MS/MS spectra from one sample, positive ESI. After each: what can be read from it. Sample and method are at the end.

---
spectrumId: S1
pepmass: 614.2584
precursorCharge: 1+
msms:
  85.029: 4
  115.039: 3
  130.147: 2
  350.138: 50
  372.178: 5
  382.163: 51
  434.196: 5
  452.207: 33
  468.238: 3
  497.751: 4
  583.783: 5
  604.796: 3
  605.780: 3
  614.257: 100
Candidate ion formulas, none certain: C32H40NO11+ 0.33. Neutral losses: C6H10O5 to 452.207. By mass alone: 115.039 C5H7O3+, 85.029 C4H5O2+. Retention time: 293 s.

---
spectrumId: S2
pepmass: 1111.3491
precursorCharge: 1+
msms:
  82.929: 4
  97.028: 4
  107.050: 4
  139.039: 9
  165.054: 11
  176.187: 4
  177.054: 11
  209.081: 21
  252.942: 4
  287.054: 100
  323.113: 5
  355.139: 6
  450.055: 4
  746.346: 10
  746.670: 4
Tentatively CC=C1C(OC2OC(CO)C(O)C(O)C2O)OC=C(C(=O)OC)C1CC(=O)OCCc1ccc(OOC2OC(COC(=O)CC3C(C(=O)OC)=COC(OC4OC(CO)C(O)C(O)C4O)C3=CC)C(O)C(O)C2O)cc1 or a related isomer (C48H64O28, [M+Na]+). This ion alone may not settle the call. Retention time: 293 s.
Fragment ions: 97.028 = C5H5O2+ | 107.050 = C7H7O+ | 139.039 = C7H7O3+ | 165.054 = C9H9O3+ | 177.054 = C10H9O3+ | 209.081 = C11H13O4+ | 287.054 = C15H11O6+ | 323.113 = C16H19O7+ | 355.139 = C17H23O8+

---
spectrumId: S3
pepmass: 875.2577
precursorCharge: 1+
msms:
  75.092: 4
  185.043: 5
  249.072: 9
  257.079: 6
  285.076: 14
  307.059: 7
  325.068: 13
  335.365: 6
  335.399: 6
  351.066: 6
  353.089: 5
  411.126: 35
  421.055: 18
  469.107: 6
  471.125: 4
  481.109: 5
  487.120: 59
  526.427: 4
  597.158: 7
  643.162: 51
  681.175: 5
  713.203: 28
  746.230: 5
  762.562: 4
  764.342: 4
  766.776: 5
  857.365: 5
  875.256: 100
Tentative composition C39H48NaO21+. Retention time: 297 s.
Fragment ions: 185.043 = C6H10NaO5+ | 249.072 = C11H14NaO5+ | 257.079 = C13H14NaO4+ | 285.076 = C16H13O5+ | 325.068 = C16H14NaO6+ | 411.126 = C17H24NaO10+ | 421.055 = C22H13O9+ | 471.125 = C22H24NaO10+ | 487.120 = C22H24NaO11+ | 643.162 = C29H32NaO15+ | 713.203 = C33H38NaO16+ | 875.256 = C39H48NaO21+ (precursor)

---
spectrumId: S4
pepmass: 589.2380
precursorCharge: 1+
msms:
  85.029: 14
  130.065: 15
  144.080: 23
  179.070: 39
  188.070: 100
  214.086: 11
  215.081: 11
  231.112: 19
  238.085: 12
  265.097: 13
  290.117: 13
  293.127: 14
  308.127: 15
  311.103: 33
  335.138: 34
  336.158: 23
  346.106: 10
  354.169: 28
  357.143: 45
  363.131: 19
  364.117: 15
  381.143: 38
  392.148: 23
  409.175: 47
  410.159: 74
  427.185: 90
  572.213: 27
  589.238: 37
Candidate ion formulas, none certain: C29H37N2O11+ 0.31; C21H41N4O13S+ 0.12. Neutral losses: NH3 to 572.213, C6H10O5 to 427.185, C6H12O6 to 409.175. By mass alone: 144.080 C10H10N+, 130.065 C9H8N+, 85.029 C4H5O2+. Retention time: 297 s.

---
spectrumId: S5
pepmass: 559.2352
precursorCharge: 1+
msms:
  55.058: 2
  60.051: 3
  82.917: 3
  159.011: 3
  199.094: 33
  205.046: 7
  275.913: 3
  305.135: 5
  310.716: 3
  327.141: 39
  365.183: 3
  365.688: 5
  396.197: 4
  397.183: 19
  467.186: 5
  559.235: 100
Tentative composition C26H39O13+. This scan alone may not settle the call. Retention time: 299 s.

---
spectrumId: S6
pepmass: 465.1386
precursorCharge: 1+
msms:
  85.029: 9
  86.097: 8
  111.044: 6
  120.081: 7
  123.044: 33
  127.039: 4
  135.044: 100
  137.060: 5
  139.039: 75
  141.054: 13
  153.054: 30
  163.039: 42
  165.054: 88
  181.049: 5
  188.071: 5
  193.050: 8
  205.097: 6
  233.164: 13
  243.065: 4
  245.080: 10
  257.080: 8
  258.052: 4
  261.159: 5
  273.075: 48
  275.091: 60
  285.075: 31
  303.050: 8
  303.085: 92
Likely formula C22H24O11 ([M+H]+, ion C22H25O11+). Retention time: 302 s.
Fragment ions: 85.029 = C4H5O2+ | 111.044 = C6H7O2+ | 123.044 = C7H7O2+ | 135.044 = C8H7O2+ | 137.060 = C8H9O2+ | 139.039 = C7H7O3+ | 141.054 = C7H9O3+ | 153.054 = C8H9O3+ | 163.039 = C9H7O3+ | 165.054 = C9H9O3+ | 181.049 = C9H9O4+ | 193.050 = C10H9O4+ | 243.065 = C14H11O4+ | 245.080 = C14H13O4+ | 257.080 = C15H13O4+ | 273.075 = C15H13O5+ | 275.091 = C15H15O5+ | 285.075 = C16H13O5+ | 303.050 = C15H11O7+ | 303.085 = C16H15O6+

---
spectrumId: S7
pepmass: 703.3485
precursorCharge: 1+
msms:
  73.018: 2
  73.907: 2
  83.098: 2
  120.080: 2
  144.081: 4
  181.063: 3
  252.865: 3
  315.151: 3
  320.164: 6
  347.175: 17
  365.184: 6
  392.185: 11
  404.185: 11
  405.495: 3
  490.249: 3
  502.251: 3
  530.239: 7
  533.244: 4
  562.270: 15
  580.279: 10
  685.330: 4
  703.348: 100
Tentative composition C42H47N4O6+. Retention time: 302 s.
Fragment ions: 120.080 = C8H10N+ | 144.081 = C10H10N+ | 181.063 = C11H7N3+• | 320.164 = C21H22NO2+ | 347.175 = C22H23N2O2+ | 365.184 = C22H25N2O3+ | 392.185 = C24H26NO4+ | 404.185 = C25H26NO4+ | 490.249 = C32H32N3O2+ | 530.239 = C31H34N2O6+• | 533.244 = C34H33N2O4+ | 562.270 = C35H36N3O4+ | 580.279 = C35H38N3O5+ | 703.348 = C42H47N4O6+ (precursor)

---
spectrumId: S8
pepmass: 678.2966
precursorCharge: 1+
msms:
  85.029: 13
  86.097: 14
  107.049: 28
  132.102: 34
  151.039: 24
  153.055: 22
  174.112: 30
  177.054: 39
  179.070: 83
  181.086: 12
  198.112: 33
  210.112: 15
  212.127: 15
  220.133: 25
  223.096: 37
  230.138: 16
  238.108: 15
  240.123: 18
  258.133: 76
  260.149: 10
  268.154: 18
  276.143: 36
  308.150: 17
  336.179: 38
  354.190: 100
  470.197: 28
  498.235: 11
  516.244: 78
Candidate ion formulas, none certain: C30H48NO16+ 0.89. Under C30H48NO16+: fragment formulas: 516.244 C24H38NO11+, 498.235 C24H36NO10+, 354.190 C18H28NO6+, 336.179 C18H26NO5+, 308.150 C16H22NO5+, 276.143 C12H22NO6+, 268.154 C14H22NO4+, 260.149 C12H22NO5+, 258.133 C12H20NO5+, 240.123 C12H18NO4+, 238.108 C12H16NO4+, 230.138 C11H20NO4+, 223.096 C12H15O4+, 220.133 C13H18NO2+, 212.127 C11H18NO3+, 210.112 C11H16NO3+, 198.112 C10H16NO3+, 181.086 C10H13O3+, 179.070 C10H11O3+, 177.054 C10H9O3+, 174.112 C8H16NO3+, 153.055 C8H9O3+, 151.039 C8H7O3+, 107.049 C7H7O+, 85.029 C4H5O2+. Neutral losses: C6H10O5 to 516.244, C6H12O6 to 498.235, C12H20O10 to 354.190. Retention time: 302 s.

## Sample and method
Source: Catharanthus roseus
Mass spectrometer: Orbitrap Fusion
Setting: botanical garden, adult live plants
Material: flower
Data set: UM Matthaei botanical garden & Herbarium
Tags: Plant peptides
MassIVE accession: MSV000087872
